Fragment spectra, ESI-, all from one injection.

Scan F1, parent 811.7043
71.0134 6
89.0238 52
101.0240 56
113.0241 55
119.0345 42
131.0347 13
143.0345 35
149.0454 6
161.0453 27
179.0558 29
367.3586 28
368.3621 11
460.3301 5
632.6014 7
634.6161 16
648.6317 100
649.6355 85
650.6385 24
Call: No confident formula. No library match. The spectrum may be mixed. RT 13.7 min.

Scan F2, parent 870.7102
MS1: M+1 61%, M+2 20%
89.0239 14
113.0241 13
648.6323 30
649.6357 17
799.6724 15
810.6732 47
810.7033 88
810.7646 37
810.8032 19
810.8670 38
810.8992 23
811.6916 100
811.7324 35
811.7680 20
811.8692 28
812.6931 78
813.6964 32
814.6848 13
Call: Probably HexCer 42:1;O2, C48H93NO8, as [M+CH3COO]-. Estimated probability 0.85. RT 13.7 min.
Annotated peaks: 89.0239 = C3H5O3- | 113.0241 = C5H5O3- | 648.6323 = C42H82NO3- | 799.6724 = C47H91O9- loss of C3H5NO | 812.6931 = C48H94NO8- loss of C2H2O2 | 814.6848 = C47H92NO9- loss of C3H4O

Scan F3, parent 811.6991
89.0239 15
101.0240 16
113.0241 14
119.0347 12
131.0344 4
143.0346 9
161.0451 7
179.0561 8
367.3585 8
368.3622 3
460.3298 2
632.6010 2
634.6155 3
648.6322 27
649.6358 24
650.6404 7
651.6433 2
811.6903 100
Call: No confident formula. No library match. The spectrum may be mixed. RT 13.7 min.

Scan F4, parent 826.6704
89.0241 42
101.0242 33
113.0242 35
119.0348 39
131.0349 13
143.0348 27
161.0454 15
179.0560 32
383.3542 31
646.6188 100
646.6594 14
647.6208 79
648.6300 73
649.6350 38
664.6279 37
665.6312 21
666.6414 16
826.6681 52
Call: No confident formula. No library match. The spectrum may be mixed. RT 13.7 min.

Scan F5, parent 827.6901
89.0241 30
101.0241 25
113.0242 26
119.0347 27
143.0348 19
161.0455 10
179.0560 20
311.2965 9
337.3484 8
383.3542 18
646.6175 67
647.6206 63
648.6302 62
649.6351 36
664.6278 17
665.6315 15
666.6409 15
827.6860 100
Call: Losses from the precursor: C6H12O6 to 647.6206. No confident formula. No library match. The spectrum may be mixed. RT 13.7 min.

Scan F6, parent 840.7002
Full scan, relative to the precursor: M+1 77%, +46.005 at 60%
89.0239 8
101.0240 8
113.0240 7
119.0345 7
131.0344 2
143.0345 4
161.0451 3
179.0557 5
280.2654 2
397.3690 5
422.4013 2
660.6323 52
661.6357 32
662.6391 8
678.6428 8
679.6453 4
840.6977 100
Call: Ion C49H94NO9-, likely [M-H]- of C49H95NO9; structure open. Estimated probability 0.92. RT 13.7 min.
Annotated peaks: 89.0239 = C3H5O3- | 101.0240 = C4H5O3- | 113.0240 = C5H5O3- | 119.0345 = C4H7O4- | 131.0344 = C5H7O4- | 143.0345 = C6H7O4- | 161.0451 = C6H9O5- | 179.0557 = C6H11O6- | 397.3690 = C25H49O3- | 422.4013 = C27H52NO2- | 660.6323 = C43H82NO3- | 678.6428 = C43H84NO4- | 679.6453 = C47H83O2- | 840.6977 = precursor

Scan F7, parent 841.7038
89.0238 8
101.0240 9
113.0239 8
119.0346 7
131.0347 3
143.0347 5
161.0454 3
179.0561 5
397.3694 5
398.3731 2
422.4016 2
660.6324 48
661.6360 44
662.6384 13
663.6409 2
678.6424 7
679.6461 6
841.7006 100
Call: Probably HexCer 43:1;O3, C49H95NO9, as [M-H]-. What was isolated is the M+1 isotope of that ion. Estimated probability 0.80. The spectrum may be mixed. RT 13.8 min.

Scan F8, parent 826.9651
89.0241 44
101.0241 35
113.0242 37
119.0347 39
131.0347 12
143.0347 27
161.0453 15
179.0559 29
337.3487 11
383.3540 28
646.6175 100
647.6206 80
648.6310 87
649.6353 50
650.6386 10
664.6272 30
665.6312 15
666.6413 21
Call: Likely multiply charged ion. This ion alone may not settle the call. Estimated probability 0.90. The spectrum may be mixed. RT 13.8 min.

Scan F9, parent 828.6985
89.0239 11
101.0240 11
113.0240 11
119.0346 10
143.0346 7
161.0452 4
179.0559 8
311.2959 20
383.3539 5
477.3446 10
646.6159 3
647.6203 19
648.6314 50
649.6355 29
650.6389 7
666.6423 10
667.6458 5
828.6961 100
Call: Ion C48H94NO9-, likely [M-H]- of C48H95NO9; structure open. Estimated probability 0.97. The spectrum may be mixed. RT 13.8 min.
Annotated peaks: 89.0239 = C3H5O3- | 101.0240 = C4H5O3- | 113.0240 = C5H5O3- | 119.0346 = C4H7O4- | 143.0346 = C6H7O4- | 161.0452 = C6H9O5- | 179.0559 = C6H11O6- | 311.2959 = C20H39O2- | 383.3539 = C24H47O3- | 477.3446 = C25H49O8- | 646.6159 = C42H80NO3- | 648.6314 = C42H82NO3- | 649.6355 = C46H81O- | 666.6423 = C42H84NO4- | 667.6458 = C46H83O2- | 828.6961 = precursor

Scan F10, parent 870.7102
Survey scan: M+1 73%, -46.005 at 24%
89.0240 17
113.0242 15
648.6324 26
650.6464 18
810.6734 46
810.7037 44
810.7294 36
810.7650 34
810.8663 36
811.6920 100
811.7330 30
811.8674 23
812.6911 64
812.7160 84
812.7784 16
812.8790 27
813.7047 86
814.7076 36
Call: Tentative composition C50H96NO10-. Estimated probability 0.86. RT 13.8 min.
Annotated peaks: 89.0240 = C3H5O3- | 113.0242 = C5H5O3- | 648.6324 = C42H82NO3- | 650.6464 = C42H84NO3- | 812.6911 = C48H94NO8- loss of C2H2O2

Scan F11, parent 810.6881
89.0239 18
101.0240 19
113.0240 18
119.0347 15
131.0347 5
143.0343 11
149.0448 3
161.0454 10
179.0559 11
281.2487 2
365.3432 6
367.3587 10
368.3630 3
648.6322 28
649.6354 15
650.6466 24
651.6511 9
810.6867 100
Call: Probably HexCer 42:1;O2, C48H93NO8, as [M-H]-. Estimated probability 0.89. The spectrum may be mixed. RT 13.8 min.
Annotated peaks: 89.0239 = C3H5O3- | 101.0240 = C4H5O3- | 113.0240 = C5H5O3- | 119.0347 = C4H7O4- | 131.0347 = C5H7O4- | 143.0343 = C6H7O4- | 149.0448 = C5H9O5- | 161.0454 = C6H9O5- | 179.0559 = C6H11O6- | 281.2487 = C18H33O2- | 365.3432 = C24H45O2- | 367.3587 = C24H47O2- | 648.6322 = C42H82NO3- | 649.6354 = C46H81O- | 650.6466 = C42H84NO3- | 810.6867 = precursor

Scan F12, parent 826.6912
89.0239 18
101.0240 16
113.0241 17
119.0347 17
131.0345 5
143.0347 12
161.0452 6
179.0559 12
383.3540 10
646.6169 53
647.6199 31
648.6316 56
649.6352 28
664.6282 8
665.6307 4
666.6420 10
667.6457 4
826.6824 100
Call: Ion C48H92NO9-, likely [M-H]- of C48H93NO9; structure open. This scan alone may not settle the call. Estimated probability 0.92. The spectrum may be mixed. RT 13.8 min.
Annotated peaks: 89.0239 = C3H5O3- | 101.0240 = C4H5O3- | 113.0241 = C5H5O3- | 119.0347 = C4H7O4- | 131.0345 = C5H7O4- | 143.0347 = C6H7O4- | 161.0452 = C6H9O5- | 179.0559 = C6H11O6- | 383.3540 = C24H47O3- | 646.6169 = C42H80NO3- | 647.6199 = C46H79O- | 648.6316 = C42H82NO3- | 664.6282 = C42H82NO4- | 666.6420 = C42H84NO4- | 826.6824 = precursor

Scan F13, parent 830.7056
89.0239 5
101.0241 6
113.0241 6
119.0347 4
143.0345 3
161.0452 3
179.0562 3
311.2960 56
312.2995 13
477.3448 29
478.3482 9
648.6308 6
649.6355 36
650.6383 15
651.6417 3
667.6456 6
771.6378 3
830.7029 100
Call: Probably HexCer 42:0;O3, C48H95NO9, as [M-H]-. What was isolated is the M+2 isotope of that ion. Estimated probability 0.78. The spectrum may be mixed. RT 13.8 min.

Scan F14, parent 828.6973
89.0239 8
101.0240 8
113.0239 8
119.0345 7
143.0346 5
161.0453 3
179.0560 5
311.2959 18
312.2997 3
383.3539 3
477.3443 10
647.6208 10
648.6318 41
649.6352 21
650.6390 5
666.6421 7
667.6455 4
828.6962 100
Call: Ion C48H94NO9-, likely [M-H]- of C48H95NO9; structure open. Estimated probability 0.97. The spectrum may be mixed. RT 13.8 min.
Annotated peaks: 89.0239 = C3H5O3- | 101.0240 = C4H5O3- | 113.0239 = C5H5O3- | 119.0345 = C4H7O4- | 143.0346 = C6H7O4- | 161.0453 = C6H9O5- | 179.0560 = C6H11O6- | 311.2959 = C20H39O2- | 383.3539 = C24H47O3- | 477.3443 = C25H49O8- | 648.6318 = C42H82NO3- | 649.6352 = C46H81O- | 666.6421 = C42H84NO4- | 667.6455 = C46H83O2- | 828.6962 = precursor

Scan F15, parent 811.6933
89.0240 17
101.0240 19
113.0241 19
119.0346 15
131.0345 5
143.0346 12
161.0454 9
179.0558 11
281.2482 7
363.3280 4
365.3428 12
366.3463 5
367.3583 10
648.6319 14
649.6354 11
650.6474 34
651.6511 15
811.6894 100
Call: Probably HexCer 42:1;O2, C48H93NO8, as [M-H]-. What was isolated is the M+1 isotope of that ion. Estimated probability 0.79. The spectrum may be mixed. RT 13.8 min.

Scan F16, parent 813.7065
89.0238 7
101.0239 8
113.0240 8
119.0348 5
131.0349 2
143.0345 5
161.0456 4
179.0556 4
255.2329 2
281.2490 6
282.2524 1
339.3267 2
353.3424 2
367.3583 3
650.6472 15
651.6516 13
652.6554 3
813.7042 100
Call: Losses from the precursor: C6H10O5 to 651.6516. No confident formula. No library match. The spectrum may be mixed. RT 13.9 min.

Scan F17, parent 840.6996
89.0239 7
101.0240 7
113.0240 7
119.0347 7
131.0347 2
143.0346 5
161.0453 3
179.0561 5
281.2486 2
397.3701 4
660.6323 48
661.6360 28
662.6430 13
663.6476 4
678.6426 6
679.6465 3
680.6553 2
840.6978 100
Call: Ion C49H94NO9-, likely [M-H]- of C49H95NO9; structure open. Estimated probability 0.92. The spectrum may be mixed. RT 13.9 min.
Annotated peaks: 89.0239 = C3H5O3- | 101.0240 = C4H5O3- | 113.0240 = C5H5O3- | 119.0347 = C4H7O4- | 131.0347 = C5H7O4- | 143.0346 = C6H7O4- | 161.0453 = C6H9O5- | 179.0561 = C6H11O6- | 397.3701 = C25H49O3- | 660.6323 = C43H82NO3- | 662.6430 = C43H84NO3- | 678.6426 = C43H84NO4- | 840.6978 = precursor

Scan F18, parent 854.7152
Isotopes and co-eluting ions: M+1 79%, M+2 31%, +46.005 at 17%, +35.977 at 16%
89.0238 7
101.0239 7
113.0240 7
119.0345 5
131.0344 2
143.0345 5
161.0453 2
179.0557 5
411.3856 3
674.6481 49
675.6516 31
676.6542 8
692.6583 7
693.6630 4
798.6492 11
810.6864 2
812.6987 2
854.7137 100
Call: Ion C50H96NO9-, likely [M-H]- of C50H97NO9; structure open. Estimated probability 0.85. RT 13.9 min.
Annotated peaks: 89.0238 = C3H5O3- | 101.0239 = C4H5O3- | 113.0240 = C5H5O3- | 119.0345 = C4H7O4- | 131.0344 = C5H7O4- | 143.0345 = C6H7O4- | 161.0453 = C6H9O5- | 179.0557 = C6H11O6- | 411.3856 = C26H51O3- | 674.6481 = C44H84NO3- | 692.6583 = C44H86NO4- | 798.6492 = C46H88NO9- loss of C4H8 | 810.6864 = C48H92NO8- loss of C2H4O | 812.6987 = C48H94NO8- loss of C2H2O | 854.7137 = precursor

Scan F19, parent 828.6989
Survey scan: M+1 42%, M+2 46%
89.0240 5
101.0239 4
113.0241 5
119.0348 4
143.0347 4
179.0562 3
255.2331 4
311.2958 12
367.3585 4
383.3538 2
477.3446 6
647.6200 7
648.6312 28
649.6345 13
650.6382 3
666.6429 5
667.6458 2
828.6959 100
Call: Ion C48H94NO9-, likely [M-H]- of C48H95NO9; structure open. Estimated probability 0.97. RT 13.9 min.
Annotated peaks: 89.0240 = C3H5O3- | 101.0239 = C4H5O3- | 113.0241 = C5H5O3- | 119.0348 = C4H7O4- | 143.0347 = C6H7O4- | 179.0562 = C6H11O6- | 255.2331 = C16H31O2- | 311.2958 = C20H39O2- | 367.3585 = C24H47O2- | 383.3538 = C24H47O3- | 477.3446 = C25H49O8- | 648.6312 = C42H82NO3- | 666.6429 = C42H84NO4- | 828.6959 = precursor

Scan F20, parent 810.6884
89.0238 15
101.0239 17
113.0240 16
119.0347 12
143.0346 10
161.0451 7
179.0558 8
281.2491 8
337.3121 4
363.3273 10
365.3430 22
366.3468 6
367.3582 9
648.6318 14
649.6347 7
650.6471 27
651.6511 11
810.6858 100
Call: Probably HexCer 42:1;O2, C48H93NO8, as [M-H]-. Estimated probability 0.85. RT 13.9 min.
Annotated peaks: 89.0238 = C3H5O3- | 101.0239 = C4H5O3- | 113.0240 = C5H5O3- | 119.0347 = C4H7O4- | 143.0346 = C6H7O4- | 161.0451 = C6H9O5- | 179.0558 = C6H11O6- | 281.2491 = C18H33O2- | 337.3121 = C22H41O2- | 363.3273 = C24H43O2- | 365.3430 = C24H45O2- | 367.3582 = C24H47O2- | 648.6318 = C42H82NO3- | 649.6347 = C46H81O- | 650.6471 = C42H84NO3- | 810.6858 = precursor

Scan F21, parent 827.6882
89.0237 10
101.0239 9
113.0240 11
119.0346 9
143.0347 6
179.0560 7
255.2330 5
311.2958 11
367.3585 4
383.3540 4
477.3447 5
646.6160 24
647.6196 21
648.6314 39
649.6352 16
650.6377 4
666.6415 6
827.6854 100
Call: [M-H]- of HexCer 42:1;O3, C48H93NO9. What was isolated is the M+1 isotope of that ion. Estimated probability 0.92. RT 13.9 min.

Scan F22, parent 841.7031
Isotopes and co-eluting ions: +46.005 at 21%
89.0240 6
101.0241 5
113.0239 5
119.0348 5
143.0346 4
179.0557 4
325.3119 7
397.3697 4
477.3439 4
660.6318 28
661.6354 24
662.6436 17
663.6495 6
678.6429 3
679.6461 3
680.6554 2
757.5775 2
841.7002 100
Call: Probably HexCer 43:1;O3, C49H95NO9, as [M-H]-. What was isolated is the M+1 isotope of that ion. Estimated probability 0.80. RT 13.9 min.

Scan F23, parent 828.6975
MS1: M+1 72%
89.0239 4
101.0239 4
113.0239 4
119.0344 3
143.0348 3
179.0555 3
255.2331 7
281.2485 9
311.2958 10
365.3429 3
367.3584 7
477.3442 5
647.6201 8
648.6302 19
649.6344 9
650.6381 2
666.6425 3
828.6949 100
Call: Ion C48H94NO9-, likely [M-H]- of C48H95NO9; structure open. Estimated probability 0.96. RT 13.9 min.
Annotated peaks: 89.0239 = C3H5O3- | 101.0239 = C4H5O3- | 113.0239 = C5H5O3- | 119.0344 = C4H7O4- | 143.0348 = C6H7O4- | 179.0555 = C6H11O6- | 255.2331 = C16H31O2- | 281.2485 = C18H33O2- | 311.2958 = C20H39O2- | 365.3429 = C24H45O2- | 367.3584 = C24H47O2- | 477.3442 = C25H49O8- | 648.6302 = C42H82NO3- | 666.6425 = C42H84NO4- | 828.6949 = precursor

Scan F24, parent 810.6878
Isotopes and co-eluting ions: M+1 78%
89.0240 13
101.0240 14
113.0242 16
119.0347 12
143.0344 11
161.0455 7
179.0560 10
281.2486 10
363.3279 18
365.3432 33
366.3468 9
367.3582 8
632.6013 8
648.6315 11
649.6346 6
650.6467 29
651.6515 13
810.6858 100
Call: Probably HexCer 42:1;O2, C48H93NO8, as [M-H]-. Estimated probability 0.85. RT 13.9 min.
Annotated peaks: 89.0240 = C3H5O3- | 101.0240 = C4H5O3- | 113.0242 = C5H5O3- | 119.0347 = C4H7O4- | 143.0344 = C6H7O4- | 161.0455 = C6H9O5- | 179.0560 = C6H11O6- | 281.2486 = C18H33O2- | 363.3279 = C24H43O2- | 365.3432 = C24H45O2- | 367.3582 = C24H47O2- | 632.6013 = C41H78NO3- | 648.6315 = C42H82NO3- | 649.6346 = C46H81O- | 650.6467 = C42H84NO3- | 810.6858 = precursor

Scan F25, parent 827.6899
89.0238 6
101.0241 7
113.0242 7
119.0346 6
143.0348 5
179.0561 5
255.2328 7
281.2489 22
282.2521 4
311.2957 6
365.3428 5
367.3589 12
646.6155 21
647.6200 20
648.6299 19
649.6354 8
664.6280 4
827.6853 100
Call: Probably HexCer 42:1;O3, C48H93NO9, as [M-H]-. What was isolated is the M+1 isotope of that ion. Estimated probability 0.88. RT 13.9 min.

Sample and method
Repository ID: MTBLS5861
